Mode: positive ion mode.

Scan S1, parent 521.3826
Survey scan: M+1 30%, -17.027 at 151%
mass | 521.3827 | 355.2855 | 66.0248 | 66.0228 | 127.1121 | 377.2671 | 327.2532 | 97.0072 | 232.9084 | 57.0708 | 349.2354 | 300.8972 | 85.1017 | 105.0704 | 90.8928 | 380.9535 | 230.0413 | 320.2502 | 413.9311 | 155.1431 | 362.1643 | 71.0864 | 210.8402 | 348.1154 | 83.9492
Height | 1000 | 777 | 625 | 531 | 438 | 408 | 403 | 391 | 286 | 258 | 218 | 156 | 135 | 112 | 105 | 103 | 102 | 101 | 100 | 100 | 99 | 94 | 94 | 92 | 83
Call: Likely formula C29H54O6 ([M+Na]+, ion C29H54NaO6+). Likely class: Glycerolipids. (p = 0.96). RT 488 s. CE 27.5.
Peak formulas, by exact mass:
- 57.0708: C4H9+
- 71.0864: C5H11+
- 85.1017: C6H13+
- 105.0704: C8H9+
- 127.1121: C8H15O+
- 155.1431: C10H19O+
- 327.2532: C19H35O4+
- 349.2354: C19H34NaO4+
- 355.2855: C21H39O4+
- 377.2671: C21H38NaO4+
- 521.3827: precursor

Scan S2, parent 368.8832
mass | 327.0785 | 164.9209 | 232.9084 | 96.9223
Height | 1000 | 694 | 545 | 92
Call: Reads as inorganic or metal-containing ion. (p = 0.80) The spectrum may be mixed. RT 488 s. CE 27.5.

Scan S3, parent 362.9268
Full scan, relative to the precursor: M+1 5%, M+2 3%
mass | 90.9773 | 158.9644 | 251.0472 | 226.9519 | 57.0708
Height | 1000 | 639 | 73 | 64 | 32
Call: Reads as salt cluster ion (C5H5O10Na6+). (p = 0.94). RT 489 s. CE 27.5.

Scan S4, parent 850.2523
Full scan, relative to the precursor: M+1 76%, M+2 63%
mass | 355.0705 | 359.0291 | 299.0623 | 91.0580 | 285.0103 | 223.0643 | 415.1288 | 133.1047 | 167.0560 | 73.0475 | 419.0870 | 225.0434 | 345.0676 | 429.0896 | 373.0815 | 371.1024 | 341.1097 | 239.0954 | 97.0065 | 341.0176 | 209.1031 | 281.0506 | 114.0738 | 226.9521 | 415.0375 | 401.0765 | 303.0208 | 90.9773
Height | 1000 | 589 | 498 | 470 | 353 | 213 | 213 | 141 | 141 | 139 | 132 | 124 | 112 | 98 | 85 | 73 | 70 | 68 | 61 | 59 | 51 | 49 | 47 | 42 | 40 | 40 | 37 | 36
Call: Reads as siloxane background ion. (p = 0.95). RT 489 s. CE 27.5.

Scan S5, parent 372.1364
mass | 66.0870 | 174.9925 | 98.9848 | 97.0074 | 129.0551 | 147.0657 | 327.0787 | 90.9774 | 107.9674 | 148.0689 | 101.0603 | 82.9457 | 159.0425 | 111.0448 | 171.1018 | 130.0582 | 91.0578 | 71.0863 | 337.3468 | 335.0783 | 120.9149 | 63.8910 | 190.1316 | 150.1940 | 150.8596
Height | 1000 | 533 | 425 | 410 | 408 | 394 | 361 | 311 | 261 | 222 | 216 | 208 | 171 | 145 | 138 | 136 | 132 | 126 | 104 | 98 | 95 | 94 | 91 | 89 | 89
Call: Precursor loses C2H7N to 327.0787. Low-mass fragments fit 171.1018 C9H15O3+, 147.0657 C6H11O4+, 129.0551 C6H9O3+, 111.0448 C6H7O2+, 101.0603 C5H9O2+. The spectrum may be mixed. RT 491 s. CE 27.5.

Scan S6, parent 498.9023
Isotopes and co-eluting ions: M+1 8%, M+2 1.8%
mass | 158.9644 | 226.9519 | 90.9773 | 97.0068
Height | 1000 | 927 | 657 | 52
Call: Reads as salt cluster ion (C7H3O10F6Na6+). (p = 0.96). RT 492 s. CE 27.5.

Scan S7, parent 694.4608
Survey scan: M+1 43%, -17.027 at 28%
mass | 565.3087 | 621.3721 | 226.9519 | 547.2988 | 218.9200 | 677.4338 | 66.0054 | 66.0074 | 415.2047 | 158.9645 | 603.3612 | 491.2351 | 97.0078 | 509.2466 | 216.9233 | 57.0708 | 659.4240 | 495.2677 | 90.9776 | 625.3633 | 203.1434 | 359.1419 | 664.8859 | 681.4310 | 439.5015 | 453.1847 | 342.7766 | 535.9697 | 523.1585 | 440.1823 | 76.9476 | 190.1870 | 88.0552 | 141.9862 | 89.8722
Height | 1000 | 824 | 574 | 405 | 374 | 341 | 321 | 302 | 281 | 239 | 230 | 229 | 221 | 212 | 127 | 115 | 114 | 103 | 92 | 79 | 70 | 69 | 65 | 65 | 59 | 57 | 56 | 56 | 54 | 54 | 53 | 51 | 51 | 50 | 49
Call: Precursor loses NH3 to 677.4338, H2O + NH3 to 659.4240. RT 493 s. CE 27.5.

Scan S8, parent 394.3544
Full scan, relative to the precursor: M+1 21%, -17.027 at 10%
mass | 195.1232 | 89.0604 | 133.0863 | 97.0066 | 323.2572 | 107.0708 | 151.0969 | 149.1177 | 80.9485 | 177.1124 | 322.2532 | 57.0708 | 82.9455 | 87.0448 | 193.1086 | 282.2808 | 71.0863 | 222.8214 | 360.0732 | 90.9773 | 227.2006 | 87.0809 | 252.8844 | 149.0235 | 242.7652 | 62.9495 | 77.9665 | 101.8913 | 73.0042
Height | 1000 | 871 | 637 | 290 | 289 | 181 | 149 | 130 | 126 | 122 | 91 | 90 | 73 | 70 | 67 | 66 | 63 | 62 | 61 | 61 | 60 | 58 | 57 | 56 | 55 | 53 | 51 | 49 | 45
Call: Low-mass fragments fit 151.0969 C6H15O4+, 149.1177 C7H17O3+, 133.0863 C6H13O3+, 107.0708 C4H11O3+, 89.0604 C4H9O2+, 87.0809 C5H11O+. Often a marker: 133.0863 (polyethylene glycol unit), 89.0604 (polyethylene glycol unit); isomers are possible. RT 493 s. CE 27.5.

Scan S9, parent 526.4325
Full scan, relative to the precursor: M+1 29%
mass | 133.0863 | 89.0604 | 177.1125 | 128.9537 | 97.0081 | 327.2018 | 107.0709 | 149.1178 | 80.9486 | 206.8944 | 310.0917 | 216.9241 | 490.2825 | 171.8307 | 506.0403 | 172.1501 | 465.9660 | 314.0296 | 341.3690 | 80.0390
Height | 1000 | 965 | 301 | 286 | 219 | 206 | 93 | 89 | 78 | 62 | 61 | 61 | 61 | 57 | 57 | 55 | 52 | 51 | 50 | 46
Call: Best ion formula, uncertain: C27H60NO8+. This spectrum alone may not be enough to confirm it. (p = 0.69). RT 493 s. CE 27.5.
Peak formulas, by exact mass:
- 107.0709: C4H11O3+
- 149.1178: C7H17O3+
- 327.2018: C14H31O8+
Ranked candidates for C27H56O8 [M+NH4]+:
- 0.28 CCCCCCCCCCCCCOCCOCCOCCOCCOCCOCCOCCO
- 0.03 CC(C)CCCCCCCCCCOCCOCCOCCOCCOCCOCCOCCO
- 0.69 something else

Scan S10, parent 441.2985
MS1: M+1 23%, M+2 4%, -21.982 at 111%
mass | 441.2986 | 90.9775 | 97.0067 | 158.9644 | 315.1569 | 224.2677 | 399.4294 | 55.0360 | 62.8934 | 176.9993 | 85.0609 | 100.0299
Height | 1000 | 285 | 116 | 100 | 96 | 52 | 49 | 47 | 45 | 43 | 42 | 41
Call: Ion formula C26H42NaO4+; adduct and structure open. RT 494 s. CE 27.5.

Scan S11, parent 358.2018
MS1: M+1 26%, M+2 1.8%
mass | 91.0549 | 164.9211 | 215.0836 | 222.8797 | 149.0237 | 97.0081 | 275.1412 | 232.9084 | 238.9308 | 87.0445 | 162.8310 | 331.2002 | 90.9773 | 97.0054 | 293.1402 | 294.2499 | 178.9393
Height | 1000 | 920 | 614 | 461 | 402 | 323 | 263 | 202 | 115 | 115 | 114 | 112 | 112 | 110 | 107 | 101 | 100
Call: Best ion formula, uncertain: C21H28NO4+. This spectrum alone may not be enough to confirm it. Much of the strong signal is not assigned to this ion. RT 494 s. CE 27.5.

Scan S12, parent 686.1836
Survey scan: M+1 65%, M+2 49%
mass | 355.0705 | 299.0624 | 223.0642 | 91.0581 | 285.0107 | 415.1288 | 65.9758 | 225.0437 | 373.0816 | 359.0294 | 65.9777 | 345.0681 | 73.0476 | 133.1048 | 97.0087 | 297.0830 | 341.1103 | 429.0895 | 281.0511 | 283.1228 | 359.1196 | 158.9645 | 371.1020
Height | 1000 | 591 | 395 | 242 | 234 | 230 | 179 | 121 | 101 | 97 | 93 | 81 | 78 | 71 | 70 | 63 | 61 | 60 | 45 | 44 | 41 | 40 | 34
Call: Reads as siloxane background ion. (p = 0.95). RT 495 s. CE 27.5.

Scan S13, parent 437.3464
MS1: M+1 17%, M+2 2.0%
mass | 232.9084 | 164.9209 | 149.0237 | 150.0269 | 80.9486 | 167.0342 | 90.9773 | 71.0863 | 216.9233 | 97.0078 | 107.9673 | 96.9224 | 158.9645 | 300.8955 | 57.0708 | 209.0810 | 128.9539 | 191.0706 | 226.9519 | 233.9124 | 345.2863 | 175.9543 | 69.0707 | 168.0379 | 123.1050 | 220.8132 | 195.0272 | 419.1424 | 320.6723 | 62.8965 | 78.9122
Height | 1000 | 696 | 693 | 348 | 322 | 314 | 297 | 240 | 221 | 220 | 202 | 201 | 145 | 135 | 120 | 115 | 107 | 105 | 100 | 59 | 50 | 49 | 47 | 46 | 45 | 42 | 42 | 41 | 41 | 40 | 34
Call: Ion formula C26H46NO4+; adduct and structure open. The selected precursor is its M+1 isotope peak. RT 497 s. CE 27.5.

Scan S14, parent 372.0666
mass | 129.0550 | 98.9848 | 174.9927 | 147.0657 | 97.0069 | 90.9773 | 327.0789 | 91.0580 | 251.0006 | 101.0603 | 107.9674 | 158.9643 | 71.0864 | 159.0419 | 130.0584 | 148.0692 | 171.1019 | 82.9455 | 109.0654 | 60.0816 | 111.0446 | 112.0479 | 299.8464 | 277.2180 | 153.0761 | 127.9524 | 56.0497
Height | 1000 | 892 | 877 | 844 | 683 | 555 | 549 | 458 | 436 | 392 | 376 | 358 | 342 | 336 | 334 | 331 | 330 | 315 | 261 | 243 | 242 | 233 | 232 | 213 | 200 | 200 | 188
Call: Low-mass fragments fit 171.1019 C9H15O3+, 153.0761 C5H13O5+, 147.0657 C6H11O4+, 129.0550 C6H9O3+, 111.0446 C6H7O2+, 109.0654 C7H9O+, 101.0603 C5H9O2+, 56.0497 C3H6N+. The spectrum may be mixed. RT 498 s. CE 27.5.

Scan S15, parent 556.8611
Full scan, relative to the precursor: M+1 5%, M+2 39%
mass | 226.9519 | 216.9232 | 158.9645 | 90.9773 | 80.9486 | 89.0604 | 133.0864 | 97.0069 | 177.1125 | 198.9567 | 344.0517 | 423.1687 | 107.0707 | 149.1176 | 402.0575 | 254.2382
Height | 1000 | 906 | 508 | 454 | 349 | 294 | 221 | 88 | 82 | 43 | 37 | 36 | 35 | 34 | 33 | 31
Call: Reads as inorganic or metal-containing ion. (p = 0.80). RT 500 s. CE 27.5.

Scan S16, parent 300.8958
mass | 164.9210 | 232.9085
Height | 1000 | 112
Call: Reads as inorganic or metal-containing ion. (p = 0.80) The spectrum may be mixed. RT 501 s. CE 27.5.

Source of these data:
Organism or sample type: Homo sapiens
Instrument: Thermo Q Exactive Orbitrap
Material: Adipocyte spheroids
Time: day 0
Strain: TERT-hWA
Extract: hexane phase
Treatment: adipogenic differentiation cocktail
Method: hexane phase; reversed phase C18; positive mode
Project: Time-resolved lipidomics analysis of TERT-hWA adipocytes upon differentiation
